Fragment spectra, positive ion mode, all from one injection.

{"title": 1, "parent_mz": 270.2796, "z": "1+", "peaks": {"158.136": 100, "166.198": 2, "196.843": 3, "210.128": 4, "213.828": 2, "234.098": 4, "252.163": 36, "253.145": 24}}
Composition C17H36NO+; not identified further. This scan alone may not settle the call. Much of the strong signal is not assigned to this ion. Eluted at 21.2 min.

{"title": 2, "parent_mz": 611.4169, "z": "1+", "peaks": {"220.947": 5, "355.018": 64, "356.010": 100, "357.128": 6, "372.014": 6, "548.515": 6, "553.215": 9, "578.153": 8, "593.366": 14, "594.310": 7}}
Likely siloxane background ion. This scan alone may not settle the call. Estimated probability 0.93. Eluted at 21.2 min.

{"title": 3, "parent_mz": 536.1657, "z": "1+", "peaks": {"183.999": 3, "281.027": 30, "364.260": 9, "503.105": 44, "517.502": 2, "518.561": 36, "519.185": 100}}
Likely siloxane background ion. This scan alone may not settle the call. Estimated probability 0.93. Eluted at 21.3 min.

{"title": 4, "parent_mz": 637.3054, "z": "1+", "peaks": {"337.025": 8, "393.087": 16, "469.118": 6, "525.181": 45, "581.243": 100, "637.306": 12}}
Losses from the precursor: C4H8 to 581.243. Formula candidates: C27H50NaO15+, score 0.45. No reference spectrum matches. Eluted at 21.3 min.

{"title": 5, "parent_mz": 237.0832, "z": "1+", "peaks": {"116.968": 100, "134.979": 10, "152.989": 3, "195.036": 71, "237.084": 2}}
Likely calcium adduct ion: CaC8H21O3S+. Estimated probability 0.93. Eluted at 21.4 min.

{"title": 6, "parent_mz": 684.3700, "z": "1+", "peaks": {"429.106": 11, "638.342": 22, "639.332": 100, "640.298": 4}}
Likely siloxane background ion. This scan alone may not settle the call. Estimated probability 0.93. Eluted at 21.5 min.

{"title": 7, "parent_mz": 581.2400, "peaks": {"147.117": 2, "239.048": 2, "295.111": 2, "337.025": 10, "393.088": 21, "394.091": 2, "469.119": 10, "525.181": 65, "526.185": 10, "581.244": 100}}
Formula candidates: C23H42NaO15+, score 0.11. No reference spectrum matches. Eluted at 21.5 min.

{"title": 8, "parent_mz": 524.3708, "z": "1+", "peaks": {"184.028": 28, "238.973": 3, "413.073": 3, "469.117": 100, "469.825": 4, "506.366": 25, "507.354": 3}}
Composition C26H55NO7P+; not identified further. This scan alone may not settle the call. Much of the strong signal is not assigned to this ion. Eluted at 21.7 min.

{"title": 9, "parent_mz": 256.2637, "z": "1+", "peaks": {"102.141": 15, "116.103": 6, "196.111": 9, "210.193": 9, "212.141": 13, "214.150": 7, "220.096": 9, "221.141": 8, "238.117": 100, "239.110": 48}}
Best ion formula, uncertain: C16H34NO+. Much of the strong signal is not assigned to this ion. Eluted at 22.2 min.

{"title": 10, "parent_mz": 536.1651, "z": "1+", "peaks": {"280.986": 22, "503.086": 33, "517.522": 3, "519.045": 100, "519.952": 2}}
Likely siloxane background ion. This scan alone may not settle the call. Estimated probability 0.93. Eluted at 22.3 min.

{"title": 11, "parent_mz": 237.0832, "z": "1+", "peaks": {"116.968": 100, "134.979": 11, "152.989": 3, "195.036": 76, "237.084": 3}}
Likely calcium adduct ion: CaC8H21O3S+. Estimated probability 0.93. Eluted at 22.4 min.

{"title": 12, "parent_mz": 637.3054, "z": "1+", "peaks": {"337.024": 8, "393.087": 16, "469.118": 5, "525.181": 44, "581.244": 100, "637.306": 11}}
Losses from the precursor: C4H8 to 581.244. Tentatively CC(C)(C)c1ccc(OP2(=O)OCC3(CO2)COP(=O)(Oc2ccc(C(C)(C)C)cc2C(C)(C)C)OC3)c(C(C)(C)C)c1 (C33H50O8P2, [M+H]+). This scan alone may not settle the call. Estimated probability 0.60. Eluted at 22.4 min.
Ranked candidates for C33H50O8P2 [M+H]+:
  CC(C)(C)c1ccc(OP2(=O)OCC3(CO2)COP(=O)(Oc2ccc(C(C)(C)C)cc2C(C)(C)C)OC3)c(C(C)(C)C)c1 (0.60)
  not listed (0.40)

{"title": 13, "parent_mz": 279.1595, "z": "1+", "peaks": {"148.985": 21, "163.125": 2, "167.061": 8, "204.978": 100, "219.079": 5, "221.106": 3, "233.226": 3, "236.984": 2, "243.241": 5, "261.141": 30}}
Composition C16H23O4+; not identified further. This scan alone may not settle the call. Much of the strong signal is not assigned to this ion. Eluted at 22.6 min.

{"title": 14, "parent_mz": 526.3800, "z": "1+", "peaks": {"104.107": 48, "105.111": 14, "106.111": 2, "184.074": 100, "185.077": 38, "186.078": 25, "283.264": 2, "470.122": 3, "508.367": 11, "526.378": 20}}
Best ion formula, uncertain: C26H55NO7P+. The selected precursor is its M+2 isotope peak. Estimated probability 0.85. Eluted at 22.7 min.

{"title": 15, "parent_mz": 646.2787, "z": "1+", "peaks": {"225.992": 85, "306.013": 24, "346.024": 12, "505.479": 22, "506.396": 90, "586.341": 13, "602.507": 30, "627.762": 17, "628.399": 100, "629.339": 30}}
Best ion formula, uncertain: C32H44N3O9S+. This scan alone may not settle the call. Much of the strong signal is not assigned to this ion. Eluted at 22.9 min.

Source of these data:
Organism or sample type: Mus musculus
Mass spectrometer: LTQ Orbitrap Velos
Study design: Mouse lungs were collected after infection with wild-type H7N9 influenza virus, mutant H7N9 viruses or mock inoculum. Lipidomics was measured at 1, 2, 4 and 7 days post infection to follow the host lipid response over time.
Material: lung
Time: 1 days
Method: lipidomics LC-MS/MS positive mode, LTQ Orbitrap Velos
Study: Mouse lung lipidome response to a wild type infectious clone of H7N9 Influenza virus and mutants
Tags: omics, lipidomics, H7N9
